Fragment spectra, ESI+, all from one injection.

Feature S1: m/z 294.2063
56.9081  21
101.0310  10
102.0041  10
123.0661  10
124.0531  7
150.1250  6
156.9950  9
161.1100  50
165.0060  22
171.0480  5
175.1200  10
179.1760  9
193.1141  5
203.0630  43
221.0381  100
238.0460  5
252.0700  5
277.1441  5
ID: Tentative composition C17H28NO3+. Much of the strong signal is not assigned to this ion. Retention time: 23.1 min.

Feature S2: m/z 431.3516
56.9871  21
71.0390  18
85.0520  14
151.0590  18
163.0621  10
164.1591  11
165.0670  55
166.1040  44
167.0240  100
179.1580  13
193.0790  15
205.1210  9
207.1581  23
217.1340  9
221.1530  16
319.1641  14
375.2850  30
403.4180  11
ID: Tentative composition C28H47O3+. A better scan would help confirm this. Much of the strong signal is not assigned to this ion. Retention time: 23.0 min.

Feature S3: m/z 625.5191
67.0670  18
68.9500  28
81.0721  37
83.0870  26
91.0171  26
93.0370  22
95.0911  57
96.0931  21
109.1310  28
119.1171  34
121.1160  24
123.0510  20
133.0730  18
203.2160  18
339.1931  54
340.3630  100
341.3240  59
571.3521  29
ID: Composition C41H69O4+; not identified further. A better scan would help confirm this. Much of the strong signal is not assigned to this ion. Retention time: 23.0 min.

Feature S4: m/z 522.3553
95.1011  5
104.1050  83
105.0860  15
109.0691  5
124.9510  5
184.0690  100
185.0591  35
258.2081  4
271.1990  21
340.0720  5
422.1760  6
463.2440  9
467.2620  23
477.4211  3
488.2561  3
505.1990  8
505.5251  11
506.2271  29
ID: Tentative composition C26H53NO7P+. Much of the strong signal is not assigned to this ion. Retention time: 23.0 min.

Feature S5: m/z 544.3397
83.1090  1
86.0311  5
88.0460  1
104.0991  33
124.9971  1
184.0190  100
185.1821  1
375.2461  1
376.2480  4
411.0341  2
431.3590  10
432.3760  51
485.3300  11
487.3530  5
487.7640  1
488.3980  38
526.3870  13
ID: Tentative composition C26H52NNaO7P+. Another ion of the same compound would help confirm this. Much of the strong signal is not assigned to this ion. Retention time: 23.0 min.

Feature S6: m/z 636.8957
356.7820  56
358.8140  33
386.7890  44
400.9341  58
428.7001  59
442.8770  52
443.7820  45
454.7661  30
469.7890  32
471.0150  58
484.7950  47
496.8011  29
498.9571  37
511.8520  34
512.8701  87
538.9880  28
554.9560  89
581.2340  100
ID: Likely inorganic or metal-containing ion. (p = 0.65). Retention time: 23.0 min.

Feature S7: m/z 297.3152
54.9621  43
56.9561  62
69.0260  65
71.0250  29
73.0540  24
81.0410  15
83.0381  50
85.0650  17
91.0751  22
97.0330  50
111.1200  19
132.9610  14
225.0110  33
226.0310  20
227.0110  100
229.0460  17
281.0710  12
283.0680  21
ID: No confident formula. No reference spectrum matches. Retention time: 23.0 min.

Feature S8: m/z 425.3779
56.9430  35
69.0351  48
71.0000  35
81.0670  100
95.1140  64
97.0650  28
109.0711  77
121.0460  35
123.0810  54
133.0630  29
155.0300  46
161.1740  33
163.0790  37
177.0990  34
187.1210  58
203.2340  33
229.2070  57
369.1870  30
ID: No confident formula. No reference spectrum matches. Retention time: 23.1 min.

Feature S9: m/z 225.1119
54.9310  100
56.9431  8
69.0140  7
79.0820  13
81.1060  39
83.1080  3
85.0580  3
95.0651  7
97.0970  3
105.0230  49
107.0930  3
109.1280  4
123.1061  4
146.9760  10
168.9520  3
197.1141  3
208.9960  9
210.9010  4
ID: Composition C12H17O4+; not identified further. A better scan would help confirm this. Retention time: 23.0 min.

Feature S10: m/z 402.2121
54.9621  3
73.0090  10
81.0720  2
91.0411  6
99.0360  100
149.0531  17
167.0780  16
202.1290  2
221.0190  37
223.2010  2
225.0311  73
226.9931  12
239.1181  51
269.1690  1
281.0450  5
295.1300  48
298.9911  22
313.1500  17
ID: Likely siloxane background ion. A better scan would help confirm this. (p = 0.93). Retention time: 23.0 min.

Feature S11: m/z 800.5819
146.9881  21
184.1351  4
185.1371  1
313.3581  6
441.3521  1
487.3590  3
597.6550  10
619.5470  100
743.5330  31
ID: Tentative composition C44H83NO9P+. Another ion of the same compound would help confirm this. Retention time: 23.1 min.

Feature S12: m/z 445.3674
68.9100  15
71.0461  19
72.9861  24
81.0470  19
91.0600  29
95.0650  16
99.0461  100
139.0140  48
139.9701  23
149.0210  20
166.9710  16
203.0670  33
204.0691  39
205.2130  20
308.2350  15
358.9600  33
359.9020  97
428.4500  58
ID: Likely siloxane background ion. A better scan would help confirm this. (p = 0.93). Retention time: 23.0 min.

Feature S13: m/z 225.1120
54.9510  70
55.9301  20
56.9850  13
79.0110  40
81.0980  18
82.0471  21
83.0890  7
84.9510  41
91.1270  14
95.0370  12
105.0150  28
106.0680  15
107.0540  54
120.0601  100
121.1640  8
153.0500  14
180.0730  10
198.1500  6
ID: Composition C12H17O4+; not identified further. A better scan would help confirm this. Much of the strong signal is not assigned to this ion. Retention time: 23.1 min.

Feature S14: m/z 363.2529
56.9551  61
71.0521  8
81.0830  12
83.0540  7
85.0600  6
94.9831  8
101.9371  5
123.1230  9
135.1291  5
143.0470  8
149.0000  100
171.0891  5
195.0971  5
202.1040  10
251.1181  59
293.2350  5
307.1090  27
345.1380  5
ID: Tentative composition C22H35O4+. Much of the strong signal is not assigned to this ion. Retention time: 23.0 min.

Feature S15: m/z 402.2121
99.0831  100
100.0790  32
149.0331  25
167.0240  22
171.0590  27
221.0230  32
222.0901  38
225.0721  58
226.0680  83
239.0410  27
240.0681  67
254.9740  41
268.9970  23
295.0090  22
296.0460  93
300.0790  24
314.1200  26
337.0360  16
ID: Likely siloxane background ion. A better scan would help confirm this. (p = 0.93). Retention time: 23.1 min.

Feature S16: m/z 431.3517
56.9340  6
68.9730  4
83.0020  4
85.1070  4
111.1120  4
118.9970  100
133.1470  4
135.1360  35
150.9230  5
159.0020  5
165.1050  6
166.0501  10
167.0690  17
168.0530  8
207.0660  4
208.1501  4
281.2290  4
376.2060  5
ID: Tentative composition C28H47O3+. Much of the strong signal is not assigned to this ion. Retention time: 23.1 min.

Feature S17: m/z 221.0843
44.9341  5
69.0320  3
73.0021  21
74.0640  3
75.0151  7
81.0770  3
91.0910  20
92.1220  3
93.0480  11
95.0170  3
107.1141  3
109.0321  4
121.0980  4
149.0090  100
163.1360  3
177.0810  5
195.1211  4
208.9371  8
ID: Tentative composition C11H14N2OP+. May be an in-source fragment. Much of the strong signal is not assigned to this ion. Retention time: 23.0 min.

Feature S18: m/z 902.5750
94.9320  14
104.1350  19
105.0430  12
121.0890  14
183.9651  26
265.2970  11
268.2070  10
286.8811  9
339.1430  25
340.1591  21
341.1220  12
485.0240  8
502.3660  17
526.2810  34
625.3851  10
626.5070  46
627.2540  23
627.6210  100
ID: Tentative composition C47H85NO13P+. Retention time: 23.0 min.

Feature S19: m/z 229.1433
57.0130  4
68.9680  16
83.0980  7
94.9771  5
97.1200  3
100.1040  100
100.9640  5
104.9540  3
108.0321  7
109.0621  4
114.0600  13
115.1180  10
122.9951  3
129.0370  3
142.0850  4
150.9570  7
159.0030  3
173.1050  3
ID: Tentative composition C12H21O4+. Another ion of the same compound would help confirm this. Much of the strong signal is not assigned to this ion. Retention time: 23.1 min.

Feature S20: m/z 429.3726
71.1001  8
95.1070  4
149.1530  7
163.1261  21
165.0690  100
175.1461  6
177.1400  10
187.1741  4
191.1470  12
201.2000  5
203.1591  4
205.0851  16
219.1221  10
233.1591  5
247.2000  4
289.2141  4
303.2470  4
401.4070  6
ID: Tentative composition C29H49O2+. Retention time: 23.1 min.

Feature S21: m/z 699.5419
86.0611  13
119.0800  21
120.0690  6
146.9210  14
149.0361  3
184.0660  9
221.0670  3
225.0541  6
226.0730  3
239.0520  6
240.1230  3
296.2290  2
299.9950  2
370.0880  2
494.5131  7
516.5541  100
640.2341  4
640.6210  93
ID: Tentative composition C37H77N2NaO6P+. Another ion of the same compound would help confirm this. Retention time: 23.0 min.

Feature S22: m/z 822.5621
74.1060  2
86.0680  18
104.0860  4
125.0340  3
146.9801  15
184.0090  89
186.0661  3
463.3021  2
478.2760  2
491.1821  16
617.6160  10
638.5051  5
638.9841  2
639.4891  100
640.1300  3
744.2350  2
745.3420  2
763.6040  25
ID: Likely the lipid PC 36:3;O (C44H82NO9P, [M+Na]+). Retention time: 23.1 min.

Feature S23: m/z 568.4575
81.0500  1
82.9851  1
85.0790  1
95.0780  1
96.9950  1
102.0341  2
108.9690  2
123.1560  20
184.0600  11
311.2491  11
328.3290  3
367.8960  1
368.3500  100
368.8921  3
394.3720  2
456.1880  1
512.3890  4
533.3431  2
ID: Tentative composition C33H62NO6+. (p = 0.55). Retention time: 23.0 min.
Peaks:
- 184.0600: C8H10NO4+
- 368.3500: C23H46NO2+

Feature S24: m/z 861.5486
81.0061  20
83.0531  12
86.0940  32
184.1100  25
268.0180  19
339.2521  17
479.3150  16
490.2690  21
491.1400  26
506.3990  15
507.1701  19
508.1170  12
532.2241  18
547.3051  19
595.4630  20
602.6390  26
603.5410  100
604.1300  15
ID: Composition C45H82O13P+; not identified further. A better scan would help confirm this. Retention time: 23.1 min.

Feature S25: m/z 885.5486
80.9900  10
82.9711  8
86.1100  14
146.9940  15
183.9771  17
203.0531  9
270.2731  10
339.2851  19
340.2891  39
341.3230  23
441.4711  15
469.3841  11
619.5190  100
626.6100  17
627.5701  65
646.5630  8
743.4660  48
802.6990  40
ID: Tentatively the lipid PI 38:5 (C47H81O13P, [M+H]+). (p = 0.57). Retention time: 23.0 min.
Peaks:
- 619.5190: C39H72O3P+
- 627.5701: C42H75O3+
- 743.4660: C36H72O13P+

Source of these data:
Organism: Homo sapiens
Mass spectrometer: Orbitrap Eclipse
Study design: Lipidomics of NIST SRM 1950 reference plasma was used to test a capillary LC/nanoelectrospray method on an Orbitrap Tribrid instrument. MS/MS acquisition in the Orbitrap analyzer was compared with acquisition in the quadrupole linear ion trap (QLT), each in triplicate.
Method: MS/MS in quadrupole linear ion trap
Material: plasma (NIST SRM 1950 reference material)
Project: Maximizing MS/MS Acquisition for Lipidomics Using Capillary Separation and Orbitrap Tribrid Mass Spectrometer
